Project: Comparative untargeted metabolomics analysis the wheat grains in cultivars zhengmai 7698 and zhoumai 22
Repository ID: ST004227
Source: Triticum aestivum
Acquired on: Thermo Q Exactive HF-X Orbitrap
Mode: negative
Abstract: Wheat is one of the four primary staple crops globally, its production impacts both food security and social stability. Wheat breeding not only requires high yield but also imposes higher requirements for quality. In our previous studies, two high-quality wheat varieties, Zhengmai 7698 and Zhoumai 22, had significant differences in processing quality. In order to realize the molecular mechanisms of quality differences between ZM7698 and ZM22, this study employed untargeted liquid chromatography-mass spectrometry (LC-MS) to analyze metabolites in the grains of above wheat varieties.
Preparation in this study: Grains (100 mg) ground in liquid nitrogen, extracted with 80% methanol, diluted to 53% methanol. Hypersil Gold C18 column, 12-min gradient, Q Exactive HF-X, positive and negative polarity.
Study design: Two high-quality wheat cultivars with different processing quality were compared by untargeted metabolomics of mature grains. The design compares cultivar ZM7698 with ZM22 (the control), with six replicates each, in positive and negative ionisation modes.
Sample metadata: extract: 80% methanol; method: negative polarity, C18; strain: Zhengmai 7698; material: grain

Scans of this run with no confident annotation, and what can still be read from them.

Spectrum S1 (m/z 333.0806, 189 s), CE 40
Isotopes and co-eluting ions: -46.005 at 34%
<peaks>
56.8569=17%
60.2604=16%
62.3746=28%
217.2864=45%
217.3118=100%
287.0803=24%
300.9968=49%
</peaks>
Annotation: Best ion formula, uncertain: C11H18NaO10-. Another ion of the same compound would help confirm this. Much of the strong signal is not assigned to this ion.

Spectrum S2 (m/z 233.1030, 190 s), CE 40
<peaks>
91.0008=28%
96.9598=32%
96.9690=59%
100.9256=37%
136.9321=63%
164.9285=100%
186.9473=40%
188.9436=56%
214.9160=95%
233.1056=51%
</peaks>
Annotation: Reads as inorganic or metal-containing ion. The spectrum may be mixed.

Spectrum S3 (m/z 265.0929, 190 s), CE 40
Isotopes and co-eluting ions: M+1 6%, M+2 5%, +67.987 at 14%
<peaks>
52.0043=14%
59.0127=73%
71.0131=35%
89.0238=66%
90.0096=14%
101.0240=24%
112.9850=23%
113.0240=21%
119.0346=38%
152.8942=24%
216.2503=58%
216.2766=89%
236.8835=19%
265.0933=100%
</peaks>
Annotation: Losses from the precursor: C6H10O4 to 119.0346.

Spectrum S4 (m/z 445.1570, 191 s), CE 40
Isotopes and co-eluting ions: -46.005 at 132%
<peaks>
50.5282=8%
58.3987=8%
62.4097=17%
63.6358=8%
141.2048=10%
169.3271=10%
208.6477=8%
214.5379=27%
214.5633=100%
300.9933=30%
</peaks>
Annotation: Best ion formula, uncertain: C16H29O14-. Another ion of the same compound would help confirm this. Much of the strong signal is not assigned to this ion.

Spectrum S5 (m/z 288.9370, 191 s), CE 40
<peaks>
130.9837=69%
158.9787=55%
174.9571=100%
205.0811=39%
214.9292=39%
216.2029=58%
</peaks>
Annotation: Reads as inorganic or metal-containing ion.

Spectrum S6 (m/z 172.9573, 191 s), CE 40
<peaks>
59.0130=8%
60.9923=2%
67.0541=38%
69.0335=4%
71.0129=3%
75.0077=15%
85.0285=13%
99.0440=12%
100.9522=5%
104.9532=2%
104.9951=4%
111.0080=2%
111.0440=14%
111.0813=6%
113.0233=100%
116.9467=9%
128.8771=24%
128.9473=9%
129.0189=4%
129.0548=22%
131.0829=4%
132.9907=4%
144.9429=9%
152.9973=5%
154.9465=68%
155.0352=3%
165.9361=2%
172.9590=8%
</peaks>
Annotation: Losses from the precursor: H2O to 154.9465. The spectrum may be mixed.

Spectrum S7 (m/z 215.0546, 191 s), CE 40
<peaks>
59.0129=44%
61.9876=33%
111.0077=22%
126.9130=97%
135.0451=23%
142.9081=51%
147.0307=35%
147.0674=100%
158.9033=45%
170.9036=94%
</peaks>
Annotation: No confident match or formula. The spectrum may be mixed.

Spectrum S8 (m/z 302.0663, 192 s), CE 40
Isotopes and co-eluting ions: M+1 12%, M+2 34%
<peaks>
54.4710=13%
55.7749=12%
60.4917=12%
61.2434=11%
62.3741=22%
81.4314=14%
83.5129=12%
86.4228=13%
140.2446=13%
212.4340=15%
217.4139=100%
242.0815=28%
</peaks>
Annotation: Best ion formula, uncertain: C10H13ClN5O4-. Another ion of the same compound would help confirm this. Much of the strong signal is not assigned to this ion.

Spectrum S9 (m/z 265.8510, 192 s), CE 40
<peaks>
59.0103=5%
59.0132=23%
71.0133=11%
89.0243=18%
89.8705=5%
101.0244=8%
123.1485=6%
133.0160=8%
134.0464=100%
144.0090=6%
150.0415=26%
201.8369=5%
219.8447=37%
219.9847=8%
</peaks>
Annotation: Losses from the precursor: CH2O2 to 219.8447. The spectrum may be mixed.

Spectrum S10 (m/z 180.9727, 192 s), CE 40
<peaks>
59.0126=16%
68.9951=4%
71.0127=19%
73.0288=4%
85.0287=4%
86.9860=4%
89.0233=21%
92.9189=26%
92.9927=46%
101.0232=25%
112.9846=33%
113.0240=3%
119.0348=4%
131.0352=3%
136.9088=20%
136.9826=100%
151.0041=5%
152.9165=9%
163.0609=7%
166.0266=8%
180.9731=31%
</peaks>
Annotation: Reads as inorganic or metal-containing ion. The spectrum may be mixed.

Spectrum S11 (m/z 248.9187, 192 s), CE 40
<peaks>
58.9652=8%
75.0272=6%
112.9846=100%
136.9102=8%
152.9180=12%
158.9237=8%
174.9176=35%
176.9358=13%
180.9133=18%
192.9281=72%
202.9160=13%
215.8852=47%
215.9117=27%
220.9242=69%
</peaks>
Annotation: Reads as inorganic or metal-containing ion. The spectrum may be mixed.

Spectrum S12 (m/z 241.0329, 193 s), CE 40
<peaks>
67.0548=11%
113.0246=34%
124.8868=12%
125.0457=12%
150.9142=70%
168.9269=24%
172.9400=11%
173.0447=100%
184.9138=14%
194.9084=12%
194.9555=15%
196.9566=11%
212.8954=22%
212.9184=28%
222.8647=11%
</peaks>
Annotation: Best ion formula, uncertain: C8H10NaO7-. Another ion of the same compound would help confirm this. The spectrum may be mixed.

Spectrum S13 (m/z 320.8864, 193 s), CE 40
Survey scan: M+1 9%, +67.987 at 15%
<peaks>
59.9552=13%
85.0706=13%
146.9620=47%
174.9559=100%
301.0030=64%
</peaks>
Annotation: Reads as inorganic or metal-containing ion.

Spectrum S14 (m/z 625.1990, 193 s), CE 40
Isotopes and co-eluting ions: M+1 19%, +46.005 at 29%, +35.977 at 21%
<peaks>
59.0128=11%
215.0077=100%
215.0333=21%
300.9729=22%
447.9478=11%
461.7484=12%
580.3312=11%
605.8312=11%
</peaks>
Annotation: Best ion formula, uncertain: C25H37O18-. This scan alone may not settle the call. Much of the strong signal is not assigned to this ion.

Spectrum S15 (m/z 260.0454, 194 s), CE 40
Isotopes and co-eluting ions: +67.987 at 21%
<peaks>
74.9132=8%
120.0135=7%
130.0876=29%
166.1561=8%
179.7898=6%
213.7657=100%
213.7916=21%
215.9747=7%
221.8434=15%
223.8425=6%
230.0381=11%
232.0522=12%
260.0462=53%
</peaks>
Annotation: Reads as inorganic or metal-containing ion.

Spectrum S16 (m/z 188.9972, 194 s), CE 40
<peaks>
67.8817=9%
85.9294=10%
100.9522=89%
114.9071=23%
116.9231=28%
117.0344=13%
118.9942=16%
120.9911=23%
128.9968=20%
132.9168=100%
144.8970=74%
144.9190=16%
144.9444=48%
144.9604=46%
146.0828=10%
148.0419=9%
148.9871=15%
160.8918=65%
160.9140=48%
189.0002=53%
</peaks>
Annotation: Reads as inorganic or metal-containing ion. The spectrum may be mixed.
